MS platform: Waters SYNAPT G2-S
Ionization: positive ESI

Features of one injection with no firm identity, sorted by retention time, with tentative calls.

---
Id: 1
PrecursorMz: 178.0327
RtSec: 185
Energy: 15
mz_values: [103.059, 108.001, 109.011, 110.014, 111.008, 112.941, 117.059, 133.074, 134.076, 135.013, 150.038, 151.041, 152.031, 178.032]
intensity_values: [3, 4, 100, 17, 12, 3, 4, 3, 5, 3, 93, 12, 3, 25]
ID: Likely formula C9H7NOS ([M+H]+, ion C9H8NOS+).
Possible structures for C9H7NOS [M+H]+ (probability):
  2-methyl-1,3-benzothiazole-5-carbaldehyde, Cc1nc2cc(C=O)ccc2s1: 0.18
  2-methyl-1,3-benzothiazole-6-carbaldehyde, Cc1nc2ccc(C=O)cc2s1: 0.08
  2-methyl-1,3-benzothiazole-7-carbaldehyde, Cc1nc2cccc(C=O)c2s1: 0.03
  not listed: 0.71
Fragment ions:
  109.011 C6H5S+ loss of C3H3NO
  150.038 C8H8NS+ loss of CO
  178.032 precursor

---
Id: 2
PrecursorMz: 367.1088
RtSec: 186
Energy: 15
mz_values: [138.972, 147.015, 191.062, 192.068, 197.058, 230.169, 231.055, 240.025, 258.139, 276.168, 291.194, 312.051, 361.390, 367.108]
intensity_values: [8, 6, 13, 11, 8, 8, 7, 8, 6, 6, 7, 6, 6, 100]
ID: Tentatively CNCCN1C(=O)C(O)C(c2ccc(O)cc2)Sc2ccccc21 (C18H20N2O3S, [M+Na]+). Another ion of the same compound would help confirm this.
Fragment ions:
  147.015 C5H4N2NaO2+
  192.068 C7H14NO3S+
  367.108 precursor

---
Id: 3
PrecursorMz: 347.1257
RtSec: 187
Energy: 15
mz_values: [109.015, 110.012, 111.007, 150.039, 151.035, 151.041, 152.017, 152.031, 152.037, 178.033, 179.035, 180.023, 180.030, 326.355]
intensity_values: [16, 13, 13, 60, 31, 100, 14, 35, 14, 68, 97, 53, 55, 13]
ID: Formula candidates: C14H23N2O6S+ (score 0.14, explains 90%). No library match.

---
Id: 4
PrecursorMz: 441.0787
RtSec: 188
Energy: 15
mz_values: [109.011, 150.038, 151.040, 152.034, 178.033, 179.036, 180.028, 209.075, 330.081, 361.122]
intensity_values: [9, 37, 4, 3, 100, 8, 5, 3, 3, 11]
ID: Neutral losses: SO3 to 361.122. Formula candidates: C18H21N2O7S2+ (score 0.15, explains 96%). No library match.

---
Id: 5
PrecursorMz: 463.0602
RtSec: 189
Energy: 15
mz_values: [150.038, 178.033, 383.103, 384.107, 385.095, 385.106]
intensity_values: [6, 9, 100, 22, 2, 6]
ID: Neutral losses: SO3 to 383.103. Formula candidates: C18H20N2NaO7S2+ (score 0.28, explains 91%). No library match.

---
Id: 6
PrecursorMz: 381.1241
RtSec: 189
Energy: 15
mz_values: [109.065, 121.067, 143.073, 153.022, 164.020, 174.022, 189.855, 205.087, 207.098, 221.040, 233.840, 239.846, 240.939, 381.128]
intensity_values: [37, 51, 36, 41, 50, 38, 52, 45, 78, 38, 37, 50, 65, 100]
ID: Tentative composition C19H22N2NaO3S+. Another ion of the same compound would help confirm this.
Fragment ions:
  109.065 C7H9O+
  121.067 C5H13OS+
  174.022 C6H8NO3S+
  205.087 C12H13O3+
  207.098 C10H16NaO3+
  221.040 C13H10NaS+
  381.128 precursor

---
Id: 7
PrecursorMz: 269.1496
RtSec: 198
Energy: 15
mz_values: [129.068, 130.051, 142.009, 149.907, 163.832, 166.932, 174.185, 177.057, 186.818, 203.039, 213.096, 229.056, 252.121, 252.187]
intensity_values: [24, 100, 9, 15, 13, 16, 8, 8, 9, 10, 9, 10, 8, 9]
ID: Tentative composition C13H21N2O4+.
Fragment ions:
  130.051 C5H8NO3+
  252.121 C13H18NO4+ loss of NH3

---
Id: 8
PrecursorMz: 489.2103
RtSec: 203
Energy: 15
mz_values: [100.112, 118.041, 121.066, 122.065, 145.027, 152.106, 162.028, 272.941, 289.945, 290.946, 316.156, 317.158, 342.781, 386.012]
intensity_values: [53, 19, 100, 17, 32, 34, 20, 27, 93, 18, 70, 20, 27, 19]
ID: Low-mass fragments fit 121.066 C8H9O+, 100.112 C6H14N+. No formula scored well. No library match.
